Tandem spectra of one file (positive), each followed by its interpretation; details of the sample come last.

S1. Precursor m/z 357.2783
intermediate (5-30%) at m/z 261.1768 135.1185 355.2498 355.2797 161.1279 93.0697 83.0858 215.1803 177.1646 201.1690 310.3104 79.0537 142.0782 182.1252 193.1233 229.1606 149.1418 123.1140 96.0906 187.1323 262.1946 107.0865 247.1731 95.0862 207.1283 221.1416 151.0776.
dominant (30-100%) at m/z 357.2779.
Ion formula C24H37O2+; adduct and structure open. A better scan would help confirm this. It comes off at 582 s.

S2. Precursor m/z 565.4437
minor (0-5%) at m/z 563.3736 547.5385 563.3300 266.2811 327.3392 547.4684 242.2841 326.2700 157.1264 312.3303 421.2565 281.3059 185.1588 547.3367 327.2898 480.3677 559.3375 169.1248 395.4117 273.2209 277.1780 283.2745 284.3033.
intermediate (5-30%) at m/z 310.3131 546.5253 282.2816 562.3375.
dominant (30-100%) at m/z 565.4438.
Ion formula probably C32H62NaO6+. This ion alone may not settle the call. It comes off at 583 s.

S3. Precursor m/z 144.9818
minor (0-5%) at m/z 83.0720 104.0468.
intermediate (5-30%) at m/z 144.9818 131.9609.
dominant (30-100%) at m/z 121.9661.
Likely inorganic or metal-containing ion. Estimated probability 0.80. It comes off at 589 s.

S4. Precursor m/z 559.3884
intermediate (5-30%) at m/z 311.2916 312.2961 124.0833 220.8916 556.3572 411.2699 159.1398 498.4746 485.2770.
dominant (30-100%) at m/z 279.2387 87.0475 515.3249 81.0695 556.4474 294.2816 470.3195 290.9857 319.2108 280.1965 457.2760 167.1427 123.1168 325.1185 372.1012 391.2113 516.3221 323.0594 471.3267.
By mass alone: 167.1427 C11H19O+, 123.1168 C9H15+, 81.0695 C6H9+. No formula scored well. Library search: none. It comes off at 589 s.

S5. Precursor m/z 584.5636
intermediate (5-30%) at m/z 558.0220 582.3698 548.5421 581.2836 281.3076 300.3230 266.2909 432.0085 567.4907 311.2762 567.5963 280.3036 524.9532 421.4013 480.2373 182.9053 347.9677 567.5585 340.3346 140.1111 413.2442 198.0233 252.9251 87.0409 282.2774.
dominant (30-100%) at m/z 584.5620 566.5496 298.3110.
Ion formula probably C36H74NO4+. It comes off at 593 s.

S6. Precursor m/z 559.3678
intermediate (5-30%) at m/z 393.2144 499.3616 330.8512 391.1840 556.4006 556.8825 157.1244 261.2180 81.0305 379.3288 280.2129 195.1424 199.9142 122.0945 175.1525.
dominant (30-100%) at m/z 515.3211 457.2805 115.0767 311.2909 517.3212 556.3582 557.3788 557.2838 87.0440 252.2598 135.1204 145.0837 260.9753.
Losses from the precursor: C3H6 to 517.3212. By mass alone: 87.0440 C4H7O2+. No formula scored well. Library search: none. It comes off at 595 s.

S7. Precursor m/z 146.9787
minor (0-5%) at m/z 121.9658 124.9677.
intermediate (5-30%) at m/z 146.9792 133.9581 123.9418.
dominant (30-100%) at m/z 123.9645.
Likely inorganic or metal-containing ion. Estimated probability 0.80. It comes off at 608 s.

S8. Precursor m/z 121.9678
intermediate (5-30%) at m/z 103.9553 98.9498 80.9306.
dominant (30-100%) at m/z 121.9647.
Likely inorganic or metal-containing ion. Estimated probability 0.80. It comes off at 609 s.

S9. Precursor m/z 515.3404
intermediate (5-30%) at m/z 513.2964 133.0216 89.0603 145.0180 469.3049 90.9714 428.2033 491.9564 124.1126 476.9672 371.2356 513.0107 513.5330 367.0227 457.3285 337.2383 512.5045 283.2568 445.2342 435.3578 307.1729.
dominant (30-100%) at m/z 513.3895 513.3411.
By mass alone: 124.1126 C8H14N+, 89.0603 C4H9O2+. Possible markers: 89.0603 (polyethylene glycol unit). No formula scored well. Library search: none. It comes off at 612 s.

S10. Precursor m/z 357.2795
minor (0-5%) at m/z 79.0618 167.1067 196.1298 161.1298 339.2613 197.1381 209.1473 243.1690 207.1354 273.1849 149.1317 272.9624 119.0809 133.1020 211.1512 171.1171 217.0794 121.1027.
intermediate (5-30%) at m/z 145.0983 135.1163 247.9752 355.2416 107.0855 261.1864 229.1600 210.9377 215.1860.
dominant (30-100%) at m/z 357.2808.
Ion formula probably C24H37O2+. It comes off at 615 s.

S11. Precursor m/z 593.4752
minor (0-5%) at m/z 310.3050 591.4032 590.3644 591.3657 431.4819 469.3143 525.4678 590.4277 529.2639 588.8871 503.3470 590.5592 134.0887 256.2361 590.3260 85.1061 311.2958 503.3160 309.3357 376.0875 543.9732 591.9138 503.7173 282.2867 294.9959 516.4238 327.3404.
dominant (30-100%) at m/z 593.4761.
Ion formula probably C34H66NaO6+. This ion alone may not settle the call. It comes off at 615 s.

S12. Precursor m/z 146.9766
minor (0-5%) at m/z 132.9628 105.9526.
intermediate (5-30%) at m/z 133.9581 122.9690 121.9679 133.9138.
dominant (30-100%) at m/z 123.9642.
Likely inorganic or metal-containing ion. Estimated probability 0.80. It comes off at 618 s.

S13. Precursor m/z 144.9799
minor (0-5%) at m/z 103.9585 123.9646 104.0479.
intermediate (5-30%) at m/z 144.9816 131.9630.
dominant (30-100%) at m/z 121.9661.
Likely inorganic or metal-containing ion. Estimated probability 0.80. It comes off at 619 s.

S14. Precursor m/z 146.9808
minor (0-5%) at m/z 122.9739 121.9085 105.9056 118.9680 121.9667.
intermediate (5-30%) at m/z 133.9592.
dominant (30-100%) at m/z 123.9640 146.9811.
Likely inorganic or metal-containing ion. Estimated probability 0.80. It comes off at 621 s.

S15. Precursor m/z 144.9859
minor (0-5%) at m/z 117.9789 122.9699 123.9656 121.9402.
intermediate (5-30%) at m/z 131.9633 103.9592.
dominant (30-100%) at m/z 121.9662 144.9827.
Ion formula probably C5H2N2NaS+. Much of the strong signal is not assigned to this ion. It comes off at 621 s.

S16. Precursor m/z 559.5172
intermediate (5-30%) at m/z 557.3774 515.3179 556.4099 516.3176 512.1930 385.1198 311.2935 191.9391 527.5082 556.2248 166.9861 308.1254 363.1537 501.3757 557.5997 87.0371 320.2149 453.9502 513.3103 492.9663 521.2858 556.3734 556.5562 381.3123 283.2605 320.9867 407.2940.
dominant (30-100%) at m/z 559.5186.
Ion formula probably C34H68N2NaO2+. This ion alone may not settle the call. It comes off at 623 s.

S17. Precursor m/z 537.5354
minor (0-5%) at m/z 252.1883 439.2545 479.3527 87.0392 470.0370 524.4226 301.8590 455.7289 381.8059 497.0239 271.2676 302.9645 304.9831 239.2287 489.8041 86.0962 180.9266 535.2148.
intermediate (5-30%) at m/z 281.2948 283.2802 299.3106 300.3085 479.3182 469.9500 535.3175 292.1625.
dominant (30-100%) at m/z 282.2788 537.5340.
Tentatively N-[2-(hexadecanoylamino)ethyl]hexadecanamide, CCCCCCCCCCCCCCCC(=O)NCCNC(=O)CCCCCCCCCCCCCCC or a related isomer (C34H68N2O2, [M+H]+). Class: Fatty Acyls. A better scan would help confirm this. Estimated probability 0.63. It comes off at 625 s.
Peaks: 281.2948 C18H37N2+ | 282.2788 C18H36NO+ | 537.5340 precursor
Chance of each structure for C34H68N2O2 [M+H]+: N-[2-(hexadecanoylamino)ethyl]hexadecanamide, CCCCCCCCCCCCCCCC(=O)NCCNC(=O)CCCCCCCCCCCCCCC, p=0.63 | none of these, p=0.37

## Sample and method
Organism or sample type: Homo sapiens
Acquired on: maXis impact HD
Preparation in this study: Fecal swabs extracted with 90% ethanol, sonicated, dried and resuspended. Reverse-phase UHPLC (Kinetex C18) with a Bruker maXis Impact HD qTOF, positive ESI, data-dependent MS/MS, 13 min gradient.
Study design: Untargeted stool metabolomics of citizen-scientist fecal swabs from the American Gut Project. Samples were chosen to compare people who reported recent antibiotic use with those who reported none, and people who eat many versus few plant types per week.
Material: stool (fecal swab)
Method: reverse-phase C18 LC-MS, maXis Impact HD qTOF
Extract: 90% ethanol-water
Study: American Gut Phase 1 - Metabolomics
Tags: human, stool, fecal, metabolome
